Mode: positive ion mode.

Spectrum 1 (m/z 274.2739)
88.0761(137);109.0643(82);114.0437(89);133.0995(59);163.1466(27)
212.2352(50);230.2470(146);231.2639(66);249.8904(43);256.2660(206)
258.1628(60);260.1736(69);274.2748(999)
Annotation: Ion C16H36NO2+, likely [M+H]+ of C16H35NO2; structure open. Retention 12.0 min.

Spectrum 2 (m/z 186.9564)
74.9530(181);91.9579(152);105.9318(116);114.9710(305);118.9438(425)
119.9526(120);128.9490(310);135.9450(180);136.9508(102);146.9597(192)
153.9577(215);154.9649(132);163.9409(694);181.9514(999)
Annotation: Reads as inorganic or metal-containing ion. Retention 13.0 min.

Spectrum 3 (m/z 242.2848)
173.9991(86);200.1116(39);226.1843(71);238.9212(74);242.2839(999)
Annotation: Best ion formula, uncertain: C16H36N+. Retention 12.2 min.

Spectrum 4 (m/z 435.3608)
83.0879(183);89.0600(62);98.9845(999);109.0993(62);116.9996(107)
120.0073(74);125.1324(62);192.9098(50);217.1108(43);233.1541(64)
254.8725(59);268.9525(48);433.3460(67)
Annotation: [M+H]+ of C24H51O4P; a weak lead is Tris(2-ethylhexyl)phosphate, CCCCC(CC)COP(=O)(OCC(CC)CCCC)OCC(CC)CCCC or something close to it. Class: Organic phosphoric acids and derivatives. Retention 11.9 min.
Possible structures for C24H51O4P [M+H]+ (probability): Tris(2-ethylhexyl)phosphate, CCCCC(CC)COP(=O)(OCC(CC)CCCC)OCC(CC)CCCC: 0.39; trioctyl phosphate, CCCCCCCCOP(=O)(OCCCCCCCC)OCCCCCCCC: 0.04; didodecyl hydrogen phosphate, CCCCCCCCCCCCOP(=O)(O)OCCCCCCCCCCCC: 0.03; other: 0.54
Annotated peaks: 125.1324 C9H17+; 98.9845 H4O4P+

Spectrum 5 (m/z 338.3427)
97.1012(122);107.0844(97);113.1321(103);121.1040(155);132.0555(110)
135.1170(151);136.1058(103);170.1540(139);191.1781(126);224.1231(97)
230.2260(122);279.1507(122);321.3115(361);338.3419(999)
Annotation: Best ion formula, uncertain: C22H44NO+. Retention 12.0 min.

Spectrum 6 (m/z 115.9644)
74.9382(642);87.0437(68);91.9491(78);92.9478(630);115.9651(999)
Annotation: Reads as inorganic or metal-containing ion. Retention 12.8 min.

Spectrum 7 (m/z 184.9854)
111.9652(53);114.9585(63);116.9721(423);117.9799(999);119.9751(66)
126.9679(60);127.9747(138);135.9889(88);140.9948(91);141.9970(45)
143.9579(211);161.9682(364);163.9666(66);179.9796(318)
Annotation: Reads as inorganic or metal-containing ion. Retention 12.8 min.

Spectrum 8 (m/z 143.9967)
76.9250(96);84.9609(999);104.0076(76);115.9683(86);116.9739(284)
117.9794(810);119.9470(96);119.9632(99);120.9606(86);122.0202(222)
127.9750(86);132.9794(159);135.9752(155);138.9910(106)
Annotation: Reads as inorganic or metal-containing ion. This scan alone may not settle the call. Retention 12.9 min.

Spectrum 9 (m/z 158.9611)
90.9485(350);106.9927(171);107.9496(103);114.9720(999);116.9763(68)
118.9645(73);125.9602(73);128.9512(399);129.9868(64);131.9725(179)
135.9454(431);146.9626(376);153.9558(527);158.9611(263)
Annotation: Reads as inorganic or metal-containing ion. Retention 13.0 min.

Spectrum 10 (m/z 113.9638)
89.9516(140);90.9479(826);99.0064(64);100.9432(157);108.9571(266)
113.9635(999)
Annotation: Reads as iron adduct ion (FeC2H4NO+). Retention 11.4 min.

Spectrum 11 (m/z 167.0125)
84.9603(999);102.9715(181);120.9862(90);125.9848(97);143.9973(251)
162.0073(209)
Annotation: Reads as inorganic or metal-containing ion. Retention 13.0 min.

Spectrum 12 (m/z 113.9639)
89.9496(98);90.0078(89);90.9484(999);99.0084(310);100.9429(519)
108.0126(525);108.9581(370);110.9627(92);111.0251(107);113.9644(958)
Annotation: Reads as inorganic or metal-containing ion. Retention 12.9 min.

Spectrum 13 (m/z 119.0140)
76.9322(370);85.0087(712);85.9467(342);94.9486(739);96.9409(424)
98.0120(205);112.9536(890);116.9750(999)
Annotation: Reads as inorganic or metal-containing ion. This scan alone may not settle the call. Retention 12.7 min.

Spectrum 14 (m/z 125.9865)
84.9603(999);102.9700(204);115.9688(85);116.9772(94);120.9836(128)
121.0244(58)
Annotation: Reads as inorganic or metal-containing ion. Retention 12.9 min.

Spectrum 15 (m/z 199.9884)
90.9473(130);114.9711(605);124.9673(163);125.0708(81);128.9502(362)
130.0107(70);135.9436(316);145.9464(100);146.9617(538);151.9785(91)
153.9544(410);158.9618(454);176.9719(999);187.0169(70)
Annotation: Reads as inorganic or metal-containing ion. Retention 13.0 min.

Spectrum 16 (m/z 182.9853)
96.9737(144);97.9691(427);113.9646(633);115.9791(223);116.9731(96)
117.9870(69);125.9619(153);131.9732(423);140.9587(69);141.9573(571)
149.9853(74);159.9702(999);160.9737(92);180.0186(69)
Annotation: Reads as inorganic or metal-containing ion. Retention 12.9 min.

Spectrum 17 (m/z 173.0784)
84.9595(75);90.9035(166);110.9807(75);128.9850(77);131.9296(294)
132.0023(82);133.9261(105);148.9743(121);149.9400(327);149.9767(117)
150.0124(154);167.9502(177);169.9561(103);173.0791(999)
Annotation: Reads as inorganic or metal-containing ion. This scan alone may not settle the call. Retention 11.3 min.

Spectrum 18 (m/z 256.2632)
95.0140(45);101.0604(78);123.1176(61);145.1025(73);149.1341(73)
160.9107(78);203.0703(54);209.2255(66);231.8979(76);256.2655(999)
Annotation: Best ion formula, uncertain: C16H34NO+. Retention 12.1 min.

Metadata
Sample origin: Homo sapiens
Acquired on: maXis
Sample: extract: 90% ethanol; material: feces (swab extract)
Title: AMG 500 09202016
